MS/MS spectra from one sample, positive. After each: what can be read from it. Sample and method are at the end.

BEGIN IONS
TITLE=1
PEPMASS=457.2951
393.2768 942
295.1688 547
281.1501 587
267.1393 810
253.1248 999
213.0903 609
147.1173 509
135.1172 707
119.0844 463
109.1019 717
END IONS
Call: Tentative composition C28H41O5+. Retention 362 s.

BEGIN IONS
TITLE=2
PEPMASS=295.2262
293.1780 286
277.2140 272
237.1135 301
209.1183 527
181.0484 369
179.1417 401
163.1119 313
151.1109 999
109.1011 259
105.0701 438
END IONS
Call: Composition C18H31O3+; not identified further. Retention 374 s.

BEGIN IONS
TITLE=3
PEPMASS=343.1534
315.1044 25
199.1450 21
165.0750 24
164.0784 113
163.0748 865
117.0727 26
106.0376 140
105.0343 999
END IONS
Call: [M+H]+ of C20H22O5; best candidate, uncertain: Di(propylene glycol) dibenzoate, CC(COCC(C)OC(=O)c1ccccc1)OC(=O)c1ccccc1. Class: Benzene and substituted derivatives. This scan alone may not settle the call. Retention 375 s.
Fragment ions: m/z 163.0748 C10H11O2+ | m/z 105.0343 C7H5O+
Ranked candidates for C20H22O5 [M+H]+: Di(propylene glycol) dibenzoate, CC(COCC(C)OC(=O)c1ccccc1)OC(=O)c1ccccc1 (0.57) | 2-(2-benzoyloxypropoxy)propyl benzoate, CC(COC(=O)c1ccccc1)OCC(C)OC(=O)c1ccccc1 (0.13) | 3-(3-benzoyloxypropoxy)propyl benzoate, O=C(OCCCOCCCOC(=O)c1ccccc1)c1ccccc1 (0.10) | 2-(1-benzoyloxypropan-2-yloxy)propyl benzoate, CC(COC(=O)c1ccccc1)OC(C)COC(=O)c1ccccc1 (0.05) | other (0.15)

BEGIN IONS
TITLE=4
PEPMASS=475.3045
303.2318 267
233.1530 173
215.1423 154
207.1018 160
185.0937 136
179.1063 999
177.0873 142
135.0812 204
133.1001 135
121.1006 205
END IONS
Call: Likely formula C28H42O6 ([M+H]+, ion C28H43O6+). Retention 380 s.
Fragment ions: m/z 303.2318 C20H31O2+ | m/z 233.1530 C15H21O2+ | m/z 215.1423 C15H19O+ | m/z 207.1018 C12H15O3+ | m/z 179.1063 C11H15O2+ | m/z 135.0812 C9H11O+
Ranked candidates for C28H42O6 [M+H]+: Ambruticin, CCC1OC(C(C)=CC(C)C=CC2C(C)C2C=CC2OC(CC(=O)O)CC(O)C2O)CC=C1C (0.49) | other (0.51)

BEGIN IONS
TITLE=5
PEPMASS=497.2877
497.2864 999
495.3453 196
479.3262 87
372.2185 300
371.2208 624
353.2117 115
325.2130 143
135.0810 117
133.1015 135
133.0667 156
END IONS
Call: Tentative composition C28H42NaO6+. This scan alone may not settle the call. Retention 382 s.
Fragment ions: m/z 497.2864 C28H42NaO6+ precursor | m/z 353.2117 C23H29O3+ | m/z 325.2130 C20H30NaO2+ | m/z 135.0810 C9H11O+
Ranked candidates for C28H42O6 [M+Na]+: Ambruticin, CCC1OC(C(C)=CC(C)C=CC2C(C)C2C=CC2OC(CC(=O)O)CC(O)C2O)CC=C1C (0.18) | other (0.82)

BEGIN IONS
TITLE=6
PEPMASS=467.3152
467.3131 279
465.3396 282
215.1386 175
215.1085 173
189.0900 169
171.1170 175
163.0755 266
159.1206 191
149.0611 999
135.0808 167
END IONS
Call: Tentative composition C30H43O4+. Retention 390 s.

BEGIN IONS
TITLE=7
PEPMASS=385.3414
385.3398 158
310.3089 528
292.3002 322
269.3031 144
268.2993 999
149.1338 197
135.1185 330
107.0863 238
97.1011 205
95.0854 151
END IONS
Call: Tentative composition C22H45N2O3+. This scan alone may not settle the call. Retention 392 s.
Fragment ions: m/z 385.3398 C22H45N2O3+ precursor | m/z 310.3089 C20H40NO+ | m/z 292.3002 C20H38N+ | m/z 268.2993 C18H38N+ | m/z 107.0863 C8H11+ | m/z 97.1011 C7H13+ | m/z 95.0854 C7H11+

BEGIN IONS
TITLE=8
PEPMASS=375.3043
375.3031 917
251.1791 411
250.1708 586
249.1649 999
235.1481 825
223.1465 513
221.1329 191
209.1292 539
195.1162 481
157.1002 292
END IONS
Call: Tentative composition C28H39+. Another ion of the same compound would help confirm this. Retention 394 s.
Fragment ions: m/z 375.3031 C28H39+ precursor | m/z 251.1791 C19H23+ | m/z 250.1708 C19H22+• | m/z 249.1649 C19H21+ | m/z 235.1481 C18H19+ | m/z 221.1329 C17H17+ | m/z 195.1162 C15H15+ | m/z 157.1002 C12H13+

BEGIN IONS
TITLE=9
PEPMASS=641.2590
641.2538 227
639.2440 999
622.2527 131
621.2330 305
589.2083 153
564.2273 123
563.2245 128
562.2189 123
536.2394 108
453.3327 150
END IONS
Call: Tentative composition C35H37N4O8+. Retention 398 s.

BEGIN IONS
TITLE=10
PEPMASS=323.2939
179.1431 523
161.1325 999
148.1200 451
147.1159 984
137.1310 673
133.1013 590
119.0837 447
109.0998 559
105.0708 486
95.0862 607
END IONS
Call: Likely formula C21H38O2 ([M+H]+, ion C21H39O2+). Retention 401 s.
Fragment ions: m/z 179.1431 C12H19O+ | m/z 161.1325 C12H17+ | m/z 147.1159 C11H15+ | m/z 105.0708 C8H9+ | m/z 95.0862 C7H11+

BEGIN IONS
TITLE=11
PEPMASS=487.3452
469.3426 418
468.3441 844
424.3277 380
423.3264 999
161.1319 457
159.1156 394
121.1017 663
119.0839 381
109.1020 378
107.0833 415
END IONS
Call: Small ions: 161.1319 C12H17+. Retention 403 s.

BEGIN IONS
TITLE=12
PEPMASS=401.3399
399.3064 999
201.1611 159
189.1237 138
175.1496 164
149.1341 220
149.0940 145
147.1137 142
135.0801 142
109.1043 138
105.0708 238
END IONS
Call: Tentative composition C27H45O2+. This scan alone may not settle the call. Some main peaks are unassigned, so the spectrum may be mixed. Retention 405 s.

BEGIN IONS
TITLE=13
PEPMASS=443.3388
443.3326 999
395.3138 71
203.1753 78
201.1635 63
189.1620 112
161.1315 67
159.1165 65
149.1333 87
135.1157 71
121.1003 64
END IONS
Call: Small ions: 161.1315 C12H17+, 159.1165 C12H15+. Retention 415 s.

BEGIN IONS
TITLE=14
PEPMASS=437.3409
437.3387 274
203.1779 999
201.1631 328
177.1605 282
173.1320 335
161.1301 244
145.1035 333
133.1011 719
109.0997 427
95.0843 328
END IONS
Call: Composition C30H45O2+; not identified further. Retention 416 s.

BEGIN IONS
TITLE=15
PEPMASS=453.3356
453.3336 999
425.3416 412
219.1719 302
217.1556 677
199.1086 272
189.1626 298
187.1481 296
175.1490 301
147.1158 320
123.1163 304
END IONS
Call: Composition C30H45O3+; not identified further. Retention 416 s.

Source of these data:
Species: Atta texana
Instrument: maXis
Setting: fungus garden layer C
Extract: dichloromethane-methanol (2:1)
Material: fungus garden
Method: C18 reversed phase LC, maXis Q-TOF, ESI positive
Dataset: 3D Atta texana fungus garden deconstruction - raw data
Keywords: Atta texana, Fungus-growing Atta texana
